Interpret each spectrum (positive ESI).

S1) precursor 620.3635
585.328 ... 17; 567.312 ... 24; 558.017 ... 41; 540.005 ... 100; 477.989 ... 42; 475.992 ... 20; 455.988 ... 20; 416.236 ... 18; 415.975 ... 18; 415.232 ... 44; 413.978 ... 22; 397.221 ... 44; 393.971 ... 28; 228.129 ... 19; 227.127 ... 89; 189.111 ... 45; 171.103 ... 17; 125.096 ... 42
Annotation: The ion is C30H54NO12+. Some main peaks are unassigned, so the spectrum may be mixed. Elutes at 317 s.

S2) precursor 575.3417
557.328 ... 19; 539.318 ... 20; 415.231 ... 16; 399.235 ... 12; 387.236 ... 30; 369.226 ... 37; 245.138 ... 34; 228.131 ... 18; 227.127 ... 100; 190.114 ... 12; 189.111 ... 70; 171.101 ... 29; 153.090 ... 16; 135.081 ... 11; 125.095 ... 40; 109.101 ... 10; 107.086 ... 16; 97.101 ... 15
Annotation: Ion formula probably C29H51O11+. Elutes at 310 s.
Peaks: 415.231 = C21H35O8+ | 387.236 = C20H35O7+ | 369.226 = C20H33O6+ | 245.138 = C12H21O5+ | 227.127 = C12H19O4+ | 189.111 = C9H17O4+ | 171.101 = C9H15O3+ | 135.081 = C9H11O+ | 125.095 = C8H13O+ | 109.101 = C8H13+ | 107.086 = C8H11+ | 97.101 = C7H13+

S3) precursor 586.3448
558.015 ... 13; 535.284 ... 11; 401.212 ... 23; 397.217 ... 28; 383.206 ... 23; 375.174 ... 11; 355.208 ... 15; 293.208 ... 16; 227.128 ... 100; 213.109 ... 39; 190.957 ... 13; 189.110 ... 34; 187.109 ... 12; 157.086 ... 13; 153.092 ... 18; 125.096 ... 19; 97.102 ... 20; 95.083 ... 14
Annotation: Low-mass fragments fit 97.102 C7H13+. Elutes at 310 s.

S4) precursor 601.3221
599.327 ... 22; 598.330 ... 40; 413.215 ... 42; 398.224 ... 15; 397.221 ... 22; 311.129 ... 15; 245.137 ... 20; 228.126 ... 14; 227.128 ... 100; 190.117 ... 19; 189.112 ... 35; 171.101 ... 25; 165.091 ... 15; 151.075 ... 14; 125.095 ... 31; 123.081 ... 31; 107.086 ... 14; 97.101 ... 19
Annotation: Ion formula probably C30H49O12+. This scan alone may not settle the call. Elutes at 307 s.
Peaks: 413.215 = C21H33O8+ | 397.221 = C21H33O7+ | 311.129 = C19H19O4+ | 245.137 = C12H21O5+ | 227.128 = C12H19O4+ | 189.112 = C9H17O4+ | 171.101 = C9H15O3+ | 165.091 = C10H13O2+ | 151.075 = C9H11O2+ | 123.081 = C8H11O+ | 107.086 = C8H11+ | 97.101 = C7H13+

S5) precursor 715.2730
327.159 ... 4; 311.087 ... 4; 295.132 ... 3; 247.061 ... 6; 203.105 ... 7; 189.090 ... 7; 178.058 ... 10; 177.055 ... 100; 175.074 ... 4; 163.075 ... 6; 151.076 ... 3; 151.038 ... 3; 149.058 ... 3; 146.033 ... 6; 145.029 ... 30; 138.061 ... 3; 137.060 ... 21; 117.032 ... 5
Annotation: Ion formula probably C40H43O12+. Elutes at 314 s.
Peaks: 327.159 = C20H23O4+ | 247.061 = C13H11O5+ | 177.055 = C10H9O3+ | 175.074 = C11H11O2+ | 163.075 = C10H11O2+ | 145.029 = C9H5O2+ | 137.060 = C8H9O2+

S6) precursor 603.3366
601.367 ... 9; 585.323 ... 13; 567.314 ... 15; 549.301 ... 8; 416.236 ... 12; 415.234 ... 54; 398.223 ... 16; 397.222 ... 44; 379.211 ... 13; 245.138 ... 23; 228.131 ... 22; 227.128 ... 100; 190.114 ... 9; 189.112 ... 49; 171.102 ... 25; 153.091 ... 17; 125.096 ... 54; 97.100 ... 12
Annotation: Ion formula probably C30H51O12+. Elutes at 318 s.
Peaks: 567.314 = C30H47O10+ | 415.234 = C21H35O8+ | 397.222 = C21H33O7+ | 379.211 = C21H31O6+ | 245.138 = C12H21O5+ | 227.128 = C12H19O4+ | 189.112 = C9H17O4+ | 171.102 = C9H15O3+ | 153.091 = C9H13O2+ | 125.096 = C8H13O+ | 97.100 = C7H13+

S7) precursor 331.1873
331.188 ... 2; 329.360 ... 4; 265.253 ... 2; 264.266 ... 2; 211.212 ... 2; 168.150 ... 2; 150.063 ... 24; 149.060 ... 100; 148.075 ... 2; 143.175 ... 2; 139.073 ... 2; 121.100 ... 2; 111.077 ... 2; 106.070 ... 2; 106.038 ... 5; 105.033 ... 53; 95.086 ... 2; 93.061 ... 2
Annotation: Tentatively 2-(2-heptoxyethoxy)ethyl benzoate, CCCCCCCOCCOCCOC(=O)c1ccccc1 (C18H28O4, [M+Na]+). Elutes at 321 s.
Possible structures for C18H28O4 [M+Na]+ (probability): 2-(2-heptoxyethoxy)ethyl benzoate, CCCCCCCOCCOCCOC(=O)c1ccccc1 (55%) | something else (45%)
Peaks: 331.188 = C18H28NaO4+ (precursor) | 149.060 = C9H9O2+ | 105.033 = C7H5O+

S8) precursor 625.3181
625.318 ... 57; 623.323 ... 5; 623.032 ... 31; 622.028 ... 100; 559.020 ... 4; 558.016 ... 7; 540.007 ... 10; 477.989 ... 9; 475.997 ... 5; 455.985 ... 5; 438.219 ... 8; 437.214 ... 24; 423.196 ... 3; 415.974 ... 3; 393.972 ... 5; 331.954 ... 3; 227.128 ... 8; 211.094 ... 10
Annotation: Ion formula probably C30H50NaO12+. This scan alone may not settle the call. Some main peaks are unassigned, so the spectrum may be mixed. Elutes at 318 s.

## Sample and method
Organism: Homo sapiens
Mass spectrometer: maXis
Study design: Skin swab metabolomics from transplant recipients on immunosuppressant therapy. Swabs were taken from face, hand and axilla at two visits (clinic ). The design supports comparing body sites within the same subjects.
Method: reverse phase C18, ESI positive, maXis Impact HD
Extract: methanol 100%
Clinical group: transplant recipients, chronic illness
Time: lab visit
Treatment: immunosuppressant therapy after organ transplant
Material: hand skin swab
Side: Right
Study: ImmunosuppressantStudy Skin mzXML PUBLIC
